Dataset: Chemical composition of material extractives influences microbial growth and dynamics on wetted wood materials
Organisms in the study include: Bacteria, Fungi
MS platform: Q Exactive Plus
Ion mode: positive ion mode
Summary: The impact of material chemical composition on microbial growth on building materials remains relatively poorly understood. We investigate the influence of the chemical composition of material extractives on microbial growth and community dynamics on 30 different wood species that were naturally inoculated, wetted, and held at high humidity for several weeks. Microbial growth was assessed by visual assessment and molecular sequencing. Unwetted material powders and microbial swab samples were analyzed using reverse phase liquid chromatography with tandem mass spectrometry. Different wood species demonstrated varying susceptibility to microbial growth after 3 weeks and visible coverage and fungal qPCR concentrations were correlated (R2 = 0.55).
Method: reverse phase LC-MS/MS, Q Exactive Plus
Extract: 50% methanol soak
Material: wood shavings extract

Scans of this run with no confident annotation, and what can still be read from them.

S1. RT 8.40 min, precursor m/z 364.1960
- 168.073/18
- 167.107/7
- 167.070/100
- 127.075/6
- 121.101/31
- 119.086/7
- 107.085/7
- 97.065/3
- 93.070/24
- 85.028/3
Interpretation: Likely formula C16H26O8 ([M+NH4]+, ion C16H30NO8+).
Annotated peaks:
93.070 C7H9+
107.085 C8H11+
119.086 C9H11+
121.101 C9H13+
127.075 C7H11O2+
167.070 C9H11O3+
167.107 C10H15O2+

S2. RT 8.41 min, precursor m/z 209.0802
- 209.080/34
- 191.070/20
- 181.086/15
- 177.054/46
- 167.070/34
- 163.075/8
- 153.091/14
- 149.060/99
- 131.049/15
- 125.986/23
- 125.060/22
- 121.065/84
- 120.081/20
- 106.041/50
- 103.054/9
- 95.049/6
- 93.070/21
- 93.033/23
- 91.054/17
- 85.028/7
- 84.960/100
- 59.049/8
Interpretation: Precursor loses H2O to 191.070, CH4O to 177.054, C2H2O to 167.070, C2H4O2 to 149.060. Small ions: 167.070 C9H11O3+, 125.060 C7H9O2+, 121.065 C8H9O+, 103.054 C8H7+, 95.049 C6H7O+, 93.070 C7H9+, 93.033 C6H5O+, 91.054 C7H7+, 85.028 C4H5O2+, 59.049 C3H7O+. Possible markers: 91.054 (benzyl or tropylium).

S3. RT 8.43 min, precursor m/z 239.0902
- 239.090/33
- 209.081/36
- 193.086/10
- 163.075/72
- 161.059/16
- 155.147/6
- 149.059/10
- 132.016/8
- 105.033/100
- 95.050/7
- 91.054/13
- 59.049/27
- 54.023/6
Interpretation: Best ion formula, uncertain: C12H15O5+.
Annotated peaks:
59.049 C3H7O+
91.054 C7H7+
95.050 C6H7O+
105.033 C7H5O+
149.059 C9H9O2+ (loss of C3H6O3)
161.059 C10H9O2+ (loss of C2H6O3)
163.075 C10H11O2+ (loss of C2H4O3)
193.086 C11H13O3+ (loss of CH2O2)
209.081 C11H13O4+ (loss of CH2O)
239.090 precursor

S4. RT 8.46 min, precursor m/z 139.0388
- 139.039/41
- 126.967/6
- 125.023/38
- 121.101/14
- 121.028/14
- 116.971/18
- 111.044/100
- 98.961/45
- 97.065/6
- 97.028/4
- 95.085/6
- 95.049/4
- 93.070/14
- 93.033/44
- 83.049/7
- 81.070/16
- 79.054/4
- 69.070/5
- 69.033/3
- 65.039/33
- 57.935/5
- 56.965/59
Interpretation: [M+H]+ of C7H6O3; best candidate, uncertain: 3,4-Dihydroxybenzaldehyde, O=Cc1ccc(O)c(O)c1.
Structure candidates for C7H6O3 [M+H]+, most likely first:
3,4-Dihydroxybenzaldehyde, O=Cc1ccc(O)c(O)c1: 0.59
2,3-Dihydroxybenzaldehyde, O=Cc1cccc(O)c1O: 0.06
2,5-Dihydroxybenzaldehyde, O=Cc1cc(O)ccc1O: 0.04
none of these: 0.31
Annotated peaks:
65.039 C5H5+ (loss of C2H2O3)
83.049 C5H7O+ (loss of C2O2)
93.033 C6H5O+ (loss of CH2O2)
97.028 C5H5O2+ (loss of C2H2O)
111.044 C6H7O2+ (loss of CO)
121.028 C7H5O2+ (loss of H2O)
125.023 C6H5O3+ (loss of CH2)
139.039 precursor

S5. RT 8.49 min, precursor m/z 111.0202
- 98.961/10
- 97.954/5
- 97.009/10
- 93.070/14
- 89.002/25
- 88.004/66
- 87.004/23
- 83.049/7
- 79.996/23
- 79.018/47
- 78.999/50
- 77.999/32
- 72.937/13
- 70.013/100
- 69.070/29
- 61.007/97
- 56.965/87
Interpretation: Unassigned.

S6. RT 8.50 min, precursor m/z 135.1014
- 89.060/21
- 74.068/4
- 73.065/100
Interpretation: [M+H]+ of C6H14O3, probably 2-(2-Ethoxyethoxy)ethanol, CCOCCOCCO. Class: Organooxygen compounds.
Structure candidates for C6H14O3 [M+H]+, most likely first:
2-(2-Ethoxyethoxy)ethanol, CCOCCOCCO: 0.80
none of these: 0.20
Annotated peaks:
73.065 C4H9O+ (piece *CCOCC)
89.060 C4H9O2+ (loss of C2H6O)

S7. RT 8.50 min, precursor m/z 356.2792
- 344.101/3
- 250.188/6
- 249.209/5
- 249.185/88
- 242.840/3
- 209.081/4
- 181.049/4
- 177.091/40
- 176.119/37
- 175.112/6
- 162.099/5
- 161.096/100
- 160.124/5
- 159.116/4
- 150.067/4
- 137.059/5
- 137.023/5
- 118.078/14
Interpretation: [M+NH4]+ of C20H34O4; best candidate, uncertain: 1,4-bis(2-tert-butylperoxypropan-2-yl)benzene, CC(C)(C)OOC(C)(C)c1ccc(C(C)(C)OOC(C)(C)C)cc1.
Structure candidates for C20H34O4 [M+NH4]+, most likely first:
1,4-bis(2-tert-butylperoxypropan-2-yl)benzene, CC(C)(C)OOC(C)(C)c1ccc(C(C)(C)OOC(C)(C)C)cc1: 0.56
none of these: 0.44
Annotated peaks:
118.078 C9H10+•
137.023 C7H5O3+
137.059 C8H9O2+
161.096 C11H13O+
175.112 C12H15O+
176.119 C12H16O+•
177.091 C11H13O2+

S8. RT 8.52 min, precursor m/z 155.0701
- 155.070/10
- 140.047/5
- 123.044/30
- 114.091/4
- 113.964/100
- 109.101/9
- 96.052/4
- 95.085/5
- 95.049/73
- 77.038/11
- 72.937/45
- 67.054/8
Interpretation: The ion is C8H11O3+. May be an in-source fragment. Some main peaks are unassigned, so the spectrum may be mixed.

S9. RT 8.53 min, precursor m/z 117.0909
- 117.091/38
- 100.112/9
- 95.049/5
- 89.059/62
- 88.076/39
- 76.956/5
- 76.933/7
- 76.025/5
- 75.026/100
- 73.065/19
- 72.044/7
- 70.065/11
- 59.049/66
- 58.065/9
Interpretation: The ion at 59.049 would be the monomer if this is a proton-bound dimer. Precursor loses C2H4 to 89.059. Small ions: 89.059 C4H9O2+, 88.076 C4H10NO+, 73.065 C4H9O+, 72.044 C3H6NO+, 70.065 C4H8N+, 59.049 C3H7O+, 58.065 C3H8N+. Possible markers: 89.059 (polyethylene glycol unit).

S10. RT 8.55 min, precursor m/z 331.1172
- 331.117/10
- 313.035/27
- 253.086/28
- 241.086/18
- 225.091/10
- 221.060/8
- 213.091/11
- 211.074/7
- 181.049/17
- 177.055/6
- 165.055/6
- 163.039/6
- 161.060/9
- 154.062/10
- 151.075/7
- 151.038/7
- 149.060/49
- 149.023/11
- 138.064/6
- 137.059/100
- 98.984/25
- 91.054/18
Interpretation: Likely formula C18H18O6 ([M+H]+, ion C18H19O6+).
Annotated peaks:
91.054 C7H7+
137.059 C8H9O2+
149.023 C8H5O3+
149.060 C9H9O2+
151.038 C8H7O3+
151.075 C9H11O2+
161.060 C10H9O2+
163.039 C9H7O3+
165.055 C9H9O3+
177.055 C10H9O3+
181.049 C9H9O4+
213.091 C14H13O2+
221.060 C15H9O2+
225.091 C15H13O2+
241.086 C15H13O3+ (loss of C3H6O3)
253.086 C16H13O3+ (loss of C2H6O3)
331.117 precursor

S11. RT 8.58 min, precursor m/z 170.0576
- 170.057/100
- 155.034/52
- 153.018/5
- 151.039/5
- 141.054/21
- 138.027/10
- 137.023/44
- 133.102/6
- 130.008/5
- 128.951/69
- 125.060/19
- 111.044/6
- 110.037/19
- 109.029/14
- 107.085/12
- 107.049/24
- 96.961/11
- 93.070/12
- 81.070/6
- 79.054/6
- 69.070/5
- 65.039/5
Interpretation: Precursor loses C2H4O2 to 110.037. Small ions: 155.034 C7H7O4+, 141.054 C7H9O3+, 125.060 C7H9O2+, 111.044 C6H7O2+, 109.029 C6H5O2+, 107.049 C7H7O+, 93.070 C7H9+, 79.054 C6H7+, 65.039 C5H5+.

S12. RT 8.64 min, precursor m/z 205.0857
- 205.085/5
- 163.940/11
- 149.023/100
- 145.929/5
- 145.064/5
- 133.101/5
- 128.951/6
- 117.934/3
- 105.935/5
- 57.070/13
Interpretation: The ion is C12H13O3+. A better scan would help confirm this.
Structure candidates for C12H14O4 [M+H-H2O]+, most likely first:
Monobutyl phthalate, CCCCOC(=O)c1ccccc1C(=O)O: 0.06
Diethyl phthalate, CCOC(=O)c1ccccc1C(=O)OCC: 0.04
none of these: 0.90
Annotated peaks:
57.070 C4H9+
133.101 C10H13+ (loss of C2O3)
145.064 C10H9O+ (loss of C2H4O2)
149.023 C8H5O3+ (loss of C4H8)
205.085 precursor

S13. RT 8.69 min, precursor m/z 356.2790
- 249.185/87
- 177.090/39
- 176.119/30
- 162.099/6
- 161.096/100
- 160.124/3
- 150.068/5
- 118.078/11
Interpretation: [M+NH4]+ of C20H34O4; best candidate, uncertain: 1,4-bis(2-tert-butylperoxypropan-2-yl)benzene, CC(C)(C)OOC(C)(C)c1ccc(C(C)(C)OOC(C)(C)C)cc1.
Structure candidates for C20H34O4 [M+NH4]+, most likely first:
1,4-bis(2-tert-butylperoxypropan-2-yl)benzene, CC(C)(C)OOC(C)(C)c1ccc(C(C)(C)OOC(C)(C)C)cc1: 0.57
none of these: 0.43
Annotated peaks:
118.078 C9H10+•
161.096 C11H13O+
176.119 C12H16O+•
177.090 C11H13O2+

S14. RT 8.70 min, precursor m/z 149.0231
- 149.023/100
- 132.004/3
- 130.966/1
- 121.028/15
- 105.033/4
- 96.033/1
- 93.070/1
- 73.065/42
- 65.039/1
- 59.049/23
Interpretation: Best ion formula, uncertain: C8H5O3+. A better scan would help confirm this.

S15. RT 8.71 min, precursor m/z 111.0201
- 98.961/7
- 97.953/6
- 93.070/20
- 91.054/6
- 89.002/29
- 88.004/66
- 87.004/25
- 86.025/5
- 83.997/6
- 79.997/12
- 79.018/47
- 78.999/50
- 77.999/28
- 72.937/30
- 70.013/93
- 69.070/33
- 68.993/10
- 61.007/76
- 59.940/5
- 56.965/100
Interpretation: Unassigned.

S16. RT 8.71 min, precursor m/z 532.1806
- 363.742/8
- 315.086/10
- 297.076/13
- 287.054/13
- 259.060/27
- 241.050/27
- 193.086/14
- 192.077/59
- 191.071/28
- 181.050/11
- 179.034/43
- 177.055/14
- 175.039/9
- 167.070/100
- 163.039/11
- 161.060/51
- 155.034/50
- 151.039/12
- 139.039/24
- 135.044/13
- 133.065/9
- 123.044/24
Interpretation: Likely formula C26H26O11 ([M+NH4]+, ion C26H30NO11+).
Structure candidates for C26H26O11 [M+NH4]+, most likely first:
Cc1ccc(C=CC(=O)OC2CC(O)(C(=O)O)CC(OC(=O)C=Cc3ccc(O)c(O)c3)C2O)cc1O: 0.06
Cc1ccc(C=CC(=O)OC2C(O)CC(O)(C(=O)O)CC2OC(=O)C=Cc2ccc(O)c(O)c2)cc1O: 0.05
Cc1cc(C=CC(=O)OC2(C(=O)O)CC(O)C(O)C(OC(=O)C=Cc3ccc(O)c(O)c3)C2)ccc1O: 0.04
none of these: 0.85
Annotated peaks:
123.044 C7H7O2+
133.065 C9H9O+
135.044 C8H7O2+
139.039 C7H7O3+
151.039 C8H7O3+
155.034 C7H7O4+
161.060 C10H9O2+
163.039 C9H7O3+
167.070 C9H11O3+
175.039 C10H7O3+
177.055 C10H9O3+
179.034 C9H7O4+
181.050 C9H9O4+
191.071 C11H11O3+
192.077 C11H12O3+•
193.086 C11H13O3+
241.050 C14H9O4+
259.060 C14H11O5+
287.054 C15H11O6+
297.076 C17H13O5+
315.086 C17H15O6+

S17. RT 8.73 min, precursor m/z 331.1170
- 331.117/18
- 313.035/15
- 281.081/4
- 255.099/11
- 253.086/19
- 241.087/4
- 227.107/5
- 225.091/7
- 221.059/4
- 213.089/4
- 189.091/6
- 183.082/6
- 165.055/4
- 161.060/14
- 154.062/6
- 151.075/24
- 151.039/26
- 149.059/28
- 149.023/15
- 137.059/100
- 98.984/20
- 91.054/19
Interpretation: Likely formula C18H18O6 ([M+H]+, ion C18H19O6+).
Annotated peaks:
91.054 C7H7+
137.059 C8H9O2+
149.023 C8H5O3+
149.059 C9H9O2+
151.039 C8H7O3+
151.075 C9H11O2+
161.060 C10H9O2+
189.091 C12H13O2+
225.091 C15H13O2+
227.107 C15H15O2+
253.086 C16H13O3+ (loss of C2H6O3)
281.081 C17H13O4+ (loss of CH6O2)
331.117 precursor

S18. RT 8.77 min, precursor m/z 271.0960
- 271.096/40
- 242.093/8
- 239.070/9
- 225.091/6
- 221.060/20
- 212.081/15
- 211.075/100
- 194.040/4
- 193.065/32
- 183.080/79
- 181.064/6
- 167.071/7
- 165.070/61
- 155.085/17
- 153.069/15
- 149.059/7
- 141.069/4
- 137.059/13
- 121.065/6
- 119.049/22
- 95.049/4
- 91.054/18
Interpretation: [M+H]+ of C16H14O4; a weak lead is COc1cc(C=Cc2ccc(O)c(C=O)c2)ccc1O or something close to it. Class: Stilbenes.
Structure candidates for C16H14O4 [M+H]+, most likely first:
COc1cc(C=Cc2ccc(O)c(C=O)c2)ccc1O: 0.12
COc1cc(C=Cc2ccc(O)cc2)cc(C=O)c1O (in silico): 0.05
none of these: 0.83
Annotated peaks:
91.054 C7H7+
95.049 C6H7O+
119.049 C8H7O+
121.065 C8H9O+
137.059 C8H9O2+
149.059 C9H9O2+
153.069 C12H9+
155.085 C12H11+
165.070 C13H9+
167.071 C9H11O3+
181.064 C13H9O+ (loss of C3H6O3)
183.080 C13H11O+ (loss of C3H4O3)
193.065 C14H9O+ (loss of C2H6O3)
211.075 C14H11O2+ (loss of C2H4O2)
221.060 C15H9O2+ (loss of CH6O2)
225.091 C15H13O2+ (loss of CH2O2)
239.070 C15H11O3+ (loss of CH4O)
271.096 precursor

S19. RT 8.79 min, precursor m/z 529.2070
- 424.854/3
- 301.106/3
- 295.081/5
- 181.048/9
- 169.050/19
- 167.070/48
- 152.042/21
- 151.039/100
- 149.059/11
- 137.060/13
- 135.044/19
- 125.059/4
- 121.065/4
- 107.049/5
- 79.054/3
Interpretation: Best ion formula, uncertain: C28H33O10+.
Annotated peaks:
107.049 C7H7O+
135.044 C8H7O2+
137.060 C8H9O2+
149.059 C9H9O2+
151.039 C8H7O3+
167.070 C9H11O3+
169.050 C8H9O4+
295.081 C14H15O7+

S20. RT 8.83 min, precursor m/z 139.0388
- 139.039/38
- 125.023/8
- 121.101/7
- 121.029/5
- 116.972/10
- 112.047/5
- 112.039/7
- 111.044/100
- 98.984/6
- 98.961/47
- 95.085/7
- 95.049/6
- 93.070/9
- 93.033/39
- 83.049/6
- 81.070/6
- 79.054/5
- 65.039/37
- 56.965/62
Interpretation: [M+H]+ of C7H6O3; best candidate, uncertain: 3,4-Dihydroxybenzaldehyde, O=Cc1ccc(O)c(O)c1.
Structure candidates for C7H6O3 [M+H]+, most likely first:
3,4-Dihydroxybenzaldehyde, O=Cc1ccc(O)c(O)c1: 0.60
2,3-Dihydroxybenzaldehyde, O=Cc1cccc(O)c1O: 0.06
2,5-Dihydroxybenzaldehyde, O=Cc1cc(O)ccc1O: 0.04
none of these: 0.30
Annotated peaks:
65.039 C5H5+ (loss of C2H2O3)
83.049 C5H7O+ (loss of C2O2)
93.033 C6H5O+ (loss of CH2O2)
95.049 C6H7O+ (loss of CO2)
111.044 C6H7O2+ (loss of CO)
121.029 C7H5O2+ (loss of H2O)
125.023 C6H5O3+ (loss of CH2)
139.039 precursor

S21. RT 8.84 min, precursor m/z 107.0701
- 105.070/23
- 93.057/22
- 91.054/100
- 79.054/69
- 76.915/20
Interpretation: The ion is C4H11O3+. A better scan would help confirm this. Some main peaks are unassigned, so the spectrum may be mixed.

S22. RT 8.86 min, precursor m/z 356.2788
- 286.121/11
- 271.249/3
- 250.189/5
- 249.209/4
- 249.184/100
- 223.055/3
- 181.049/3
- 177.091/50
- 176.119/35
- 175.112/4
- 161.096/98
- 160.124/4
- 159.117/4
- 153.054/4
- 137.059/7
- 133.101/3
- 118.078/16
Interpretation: Best ion formula, uncertain: C20H38NO4+.
Annotated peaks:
118.078 C9H10+•
137.059 C8H9O2+
161.096 C11H13O+
175.112 C12H15O+
176.119 C12H16O+•
177.091 C11H13O2+
